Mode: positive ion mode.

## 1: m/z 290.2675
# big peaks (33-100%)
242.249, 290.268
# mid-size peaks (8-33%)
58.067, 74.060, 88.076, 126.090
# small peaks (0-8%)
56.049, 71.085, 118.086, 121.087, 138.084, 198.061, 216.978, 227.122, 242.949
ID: [M+H]+ of C16H35NO3; a weak lead is N,N-bis(2-hydroxyethyl)dodecan-1-amine oxide, CCCCCCCCCCCC[N+]([O-])(CCO)CCO or something close to it.
Assigned peaks: m/z 290.268 C16H36NO3+ (precursor); m/z 242.249 C15H32NO+; m/z 126.090 C7H12NO+; m/z 121.087 C5H13O3+; m/z 118.086 C5H12NO2+; m/z 88.076 C4H10NO+; m/z 74.060 C3H8NO+; m/z 71.085 C5H11+; m/z 58.067 C3H8N+; m/z 56.049 C3H6N+
Chance of each structure for C16H35NO3 [M+H]+: 0.60 N,N-bis(2-hydroxyethyl)dodecan-1-amine oxide, CCCCCCCCCCCC[N+]([O-])(CCO)CCO; 0.40 something else

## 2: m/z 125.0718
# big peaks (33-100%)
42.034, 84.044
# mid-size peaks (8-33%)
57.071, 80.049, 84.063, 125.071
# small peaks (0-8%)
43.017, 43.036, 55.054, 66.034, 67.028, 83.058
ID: Ion formula probably C6H9N2O+. This scan alone may not settle the call.
Assigned peaks: m/z 125.071 C6H9N2O+ (precursor); m/z 84.044 C4H6NO+; m/z 80.049 C5H6N+; m/z 67.028 C3H3N2+; m/z 66.034 C4H4N+; m/z 57.071 C4H9+; m/z 55.054 C4H7+; m/z 43.017 C2H3O+; m/z 42.034 C2H4N+

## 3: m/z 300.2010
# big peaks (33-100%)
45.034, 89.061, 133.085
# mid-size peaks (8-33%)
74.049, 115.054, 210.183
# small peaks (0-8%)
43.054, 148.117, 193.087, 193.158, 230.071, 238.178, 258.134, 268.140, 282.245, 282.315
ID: [M+NH4]+ of C12H26O7, probably Hexaethylene glycol, OCCOCCOCCOCCOCCOCCO.
Assigned peaks: m/z 133.085 C6H13O3+; m/z 115.054 C9H7+; m/z 89.061 C4H9O2+; m/z 45.034 C2H5O+; m/z 43.054 C3H7+
Chance of each structure for C12H26O7 [M+NH4]+: 0.89 Hexaethylene glycol, OCCOCCOCCOCCOCCOCCO; 0.11 something else

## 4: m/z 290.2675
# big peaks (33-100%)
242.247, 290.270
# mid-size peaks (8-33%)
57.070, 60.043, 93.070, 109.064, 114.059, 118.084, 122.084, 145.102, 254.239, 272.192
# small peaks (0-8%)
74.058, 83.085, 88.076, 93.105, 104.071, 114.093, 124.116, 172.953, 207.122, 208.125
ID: Likely formula C16H35NO3 ([M+H]+, ion C16H36NO3+). This scan alone may not settle the call.
Assigned peaks: m/z 290.270 C16H36NO3+ (precursor); m/z 242.247 C15H32NO+; m/z 118.084 C5H12NO2+; m/z 109.064 C7H9O+; m/z 104.071 C4H10NO2+; m/z 93.070 C7H9+; m/z 88.076 C4H10NO+; m/z 57.070 C4H9+
Chance of each structure for C16H35NO3 [M+H]+: 0.44 N,N-bis(2-hydroxyethyl)dodecan-1-amine oxide, CCCCCCCCCCCC[N+]([O-])(CCO)CCO; 0.56 something else

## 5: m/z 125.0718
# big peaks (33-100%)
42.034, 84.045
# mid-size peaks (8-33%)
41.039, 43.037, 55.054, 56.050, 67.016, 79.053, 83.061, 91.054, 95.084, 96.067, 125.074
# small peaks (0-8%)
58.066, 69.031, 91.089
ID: Ion formula probably C6H9N2O+. This scan alone may not settle the call.
Assigned peaks: m/z 84.045 C4H6NO+; m/z 83.061 C4H7N2+; m/z 58.066 C3H8N+; m/z 56.050 C3H6N+; m/z 55.054 C4H7+; m/z 42.034 C2H4N+; m/z 41.039 C3H5+

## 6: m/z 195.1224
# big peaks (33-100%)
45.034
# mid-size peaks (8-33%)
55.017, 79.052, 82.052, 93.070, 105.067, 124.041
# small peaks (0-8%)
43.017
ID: Ion formula probably C8H19O5+.
Assigned peaks: m/z 93.070 C7H9+; m/z 55.017 C3H3O+; m/z 45.034 C2H5O+; m/z 43.017 C2H3O+

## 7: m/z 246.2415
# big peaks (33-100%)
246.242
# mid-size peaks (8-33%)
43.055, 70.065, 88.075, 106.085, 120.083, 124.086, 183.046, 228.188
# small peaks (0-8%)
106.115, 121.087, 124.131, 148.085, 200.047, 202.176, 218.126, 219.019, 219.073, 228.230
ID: Ion formula C14H32NO2+; adduct and structure open.

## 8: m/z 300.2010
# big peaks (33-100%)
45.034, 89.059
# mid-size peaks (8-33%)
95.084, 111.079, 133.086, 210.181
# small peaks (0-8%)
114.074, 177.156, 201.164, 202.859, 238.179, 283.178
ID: [M+NH4]+ of C12H26O7, probably Hexaethylene glycol, OCCOCCOCCOCCOCCOCCO.
Assigned peaks: m/z 283.178 C12H27O7+; m/z 133.086 C6H13O3+; m/z 111.079 C7H11O+; m/z 95.084 C7H11+; m/z 89.059 C4H9O2+; m/z 45.034 C2H5O+
Chance of each structure for C12H26O7 [M+NH4]+: 0.88 Hexaethylene glycol, OCCOCCOCCOCCOCCOCCO; 0.12 something else

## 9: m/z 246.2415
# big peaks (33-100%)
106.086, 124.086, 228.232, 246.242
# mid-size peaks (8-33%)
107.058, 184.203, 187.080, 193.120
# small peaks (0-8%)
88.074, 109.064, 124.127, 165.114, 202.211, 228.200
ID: Ion formula probably C14H32NO2+. This scan alone may not settle the call.

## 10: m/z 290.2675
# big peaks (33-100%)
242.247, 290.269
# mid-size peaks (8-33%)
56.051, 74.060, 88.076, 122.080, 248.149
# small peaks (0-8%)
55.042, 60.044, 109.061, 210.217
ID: Likely formula C16H35NO3 ([M+H]+, ion C16H36NO3+).
Assigned peaks: m/z 290.269 C16H36NO3+ (precursor); m/z 242.247 C15H32NO+; m/z 122.080 C4H12NO3+; m/z 88.076 C4H10NO+; m/z 74.060 C3H8NO+; m/z 60.044 C2H6NO+; m/z 56.051 C3H6N+
Chance of each structure for C16H35NO3 [M+H]+: 0.49 N,N-bis(2-hydroxyethyl)dodecan-1-amine oxide, CCCCCCCCCCCC[N+]([O-])(CCO)CCO; 0.51 something else

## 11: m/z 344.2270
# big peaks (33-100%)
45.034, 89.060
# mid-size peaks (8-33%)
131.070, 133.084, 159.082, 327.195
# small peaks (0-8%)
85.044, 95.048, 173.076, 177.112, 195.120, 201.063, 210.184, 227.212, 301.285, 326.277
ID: [M+NH4]+ of C14H30O8, probably heptaethylene glycol, OCCOCCOCCOCCOCCOCCOCCO.
Assigned peaks: m/z 210.184 C13H24NO+; m/z 177.112 C8H17O4+; m/z 159.082 C11H11O+; m/z 131.070 C6H11O3+; m/z 95.048 C6H7O+; m/z 89.060 C4H9O2+; m/z 45.034 C2H5O+
Chance of each structure for C14H30O8 [M+NH4]+: 0.87 heptaethylene glycol, OCCOCCOCCOCCOCCOCCOCCO; 0.13 something else

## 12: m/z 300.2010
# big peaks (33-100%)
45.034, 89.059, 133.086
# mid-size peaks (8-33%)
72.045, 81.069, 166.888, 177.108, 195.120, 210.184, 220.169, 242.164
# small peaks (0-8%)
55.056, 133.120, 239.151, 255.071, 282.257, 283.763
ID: [M+NH4]+ of C12H26O7, probably Hexaethylene glycol, OCCOCCOCCOCCOCCOCCO.
Assigned peaks: m/z 133.086 C6H13O3+; m/z 89.059 C4H9O2+; m/z 81.069 C6H9+; m/z 55.056 C4H7+; m/z 45.034 C2H5O+
Chance of each structure for C12H26O7 [M+NH4]+: 0.87 Hexaethylene glycol, OCCOCCOCCOCCOCCOCCO; 0.13 something else

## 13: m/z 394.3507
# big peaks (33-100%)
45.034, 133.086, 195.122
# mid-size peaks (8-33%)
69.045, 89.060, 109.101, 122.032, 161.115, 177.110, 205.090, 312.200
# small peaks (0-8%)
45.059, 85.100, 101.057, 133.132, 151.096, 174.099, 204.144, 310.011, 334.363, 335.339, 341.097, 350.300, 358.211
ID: By mass alone: 89.060 C4H9O2+, 69.045 C3H5N2+, 45.034 C2H5O+. Commonly read as 89.060 (polyethylene glycol unit), though other structures fit.

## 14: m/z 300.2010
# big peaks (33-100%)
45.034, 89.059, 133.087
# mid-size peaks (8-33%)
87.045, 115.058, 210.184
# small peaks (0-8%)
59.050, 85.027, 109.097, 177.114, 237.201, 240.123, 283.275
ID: [M+NH4]+ of C12H26O7, probably Hexaethylene glycol, OCCOCCOCCOCCOCCOCCO.
Assigned peaks: m/z 133.087 C6H13O3+; m/z 89.059 C4H9O2+; m/z 87.045 C4H7O2+; m/z 85.027 C4H5O2+; m/z 59.050 C3H7O+; m/z 45.034 C2H5O+
Chance of each structure for C12H26O7 [M+NH4]+: 0.89 Hexaethylene glycol, OCCOCCOCCOCCOCCOCCO; 0.11 something else

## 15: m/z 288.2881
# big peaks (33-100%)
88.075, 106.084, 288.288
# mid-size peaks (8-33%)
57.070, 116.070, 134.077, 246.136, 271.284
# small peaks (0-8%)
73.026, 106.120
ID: By mass alone: 88.075 C4H10NO+, 57.070 C4H9+.

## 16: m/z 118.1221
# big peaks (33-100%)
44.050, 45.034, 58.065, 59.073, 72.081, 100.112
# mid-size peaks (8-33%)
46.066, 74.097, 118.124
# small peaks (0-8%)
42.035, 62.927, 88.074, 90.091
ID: [M+H]+ of C6H15NO, probably N,N-Diethylethanolamine, CCN(CC)CCO.
Assigned peaks: m/z 118.124 C6H16NO+ (precursor); m/z 100.112 C6H14N+; m/z 90.091 C4H12NO+; m/z 88.074 C4H10NO+; m/z 74.097 C4H12N+; m/z 72.081 C4H10N+; m/z 58.065 C3H8N+; m/z 46.066 C2H8N+; m/z 45.034 C2H5O+; m/z 44.050 C2H6N+
Chance of each structure for C6H15NO [M+H]+: 0.80 N,N-Diethylethanolamine, CCN(CC)CCO; 0.20 something else

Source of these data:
Organism or sample type: Homo sapiens
Instrument: 6545 Q-TOF LC/MS
Study: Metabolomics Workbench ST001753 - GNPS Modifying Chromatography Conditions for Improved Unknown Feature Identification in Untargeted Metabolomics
Keywords: GNPS
Accession: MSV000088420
